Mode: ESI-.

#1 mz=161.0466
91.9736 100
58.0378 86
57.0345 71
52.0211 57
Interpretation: Tentative composition C7H5N4O-. A better scan would help confirm this. Some main peaks are unassigned, so the spectrum may be mixed. RT 2.3 min. Collision energy 53.

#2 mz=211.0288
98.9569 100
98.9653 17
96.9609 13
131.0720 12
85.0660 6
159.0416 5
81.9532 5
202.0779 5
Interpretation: Reads as inorganic or metal-containing ion. RT 2.3 min. Collision energy 53.

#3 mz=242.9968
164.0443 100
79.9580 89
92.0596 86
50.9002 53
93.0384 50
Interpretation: Ion formula C9H7O6S-; adduct and structure open. A better scan would help confirm this. Some main peaks are unassigned, so the spectrum may be mixed. RT 2.4 min. Collision energy 53.

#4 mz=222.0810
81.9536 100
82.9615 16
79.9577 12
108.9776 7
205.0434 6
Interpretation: Tentative composition C8H16NO4S-. A better scan would help confirm this. Some main peaks are unassigned, so the spectrum may be mixed. RT 2.5 min. Collision energy 53.

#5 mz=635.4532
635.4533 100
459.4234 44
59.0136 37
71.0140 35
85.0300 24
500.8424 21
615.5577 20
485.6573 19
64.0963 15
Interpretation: C37H63O8-; most likely C37H64O8 as [M-H]-. No structure assigned. RT 2.5 min. Collision energy 53.
Chance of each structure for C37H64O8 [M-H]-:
  CCCCCCCCCCCCCCCCCCCCCCCCCc1cc(O)cc(OC2OC(C(=O)O)C(O)C(O)C2O)c1 (in silico) 22%
  other 78%
Peak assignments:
  59.0136: C2H3O2-
  71.0140: C3H3O2-
  85.0300: C4H5O2-
  459.4234: C31H55O2-
  635.4533: C37H63O8- precursor

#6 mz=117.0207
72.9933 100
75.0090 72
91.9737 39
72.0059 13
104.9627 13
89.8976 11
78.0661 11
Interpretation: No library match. No formula scored well. RT 2.6 min. Collision energy 53.

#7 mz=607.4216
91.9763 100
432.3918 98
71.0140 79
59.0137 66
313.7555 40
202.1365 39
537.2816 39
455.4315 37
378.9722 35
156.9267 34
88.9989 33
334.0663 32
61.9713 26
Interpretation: Tentative composition C35H59O8-. A better scan would help confirm this. Some main peaks are unassigned, so the spectrum may be mixed. RT 2.6 min. Collision energy 53.

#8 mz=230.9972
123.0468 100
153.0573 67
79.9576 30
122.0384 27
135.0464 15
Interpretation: Ion formula C8H7O6S-; adduct and structure open. A better scan would help confirm this. Some main peaks are unassigned, so the spectrum may be mixed. RT 2.6 min. Collision energy 53.

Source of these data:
Organism or sample type: Rattus norvegicus
Instrument: Thermo Q Exactive Orbitrap
Preparation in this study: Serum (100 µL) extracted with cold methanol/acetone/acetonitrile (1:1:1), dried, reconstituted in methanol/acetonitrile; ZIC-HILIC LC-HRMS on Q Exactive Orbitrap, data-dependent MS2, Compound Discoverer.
Sample: dose: 15 mg/kg/day; health: chronic social isolation (depression model); time: 3 weeks treatment; material: serum; treatment: fluoxetine
Dataset: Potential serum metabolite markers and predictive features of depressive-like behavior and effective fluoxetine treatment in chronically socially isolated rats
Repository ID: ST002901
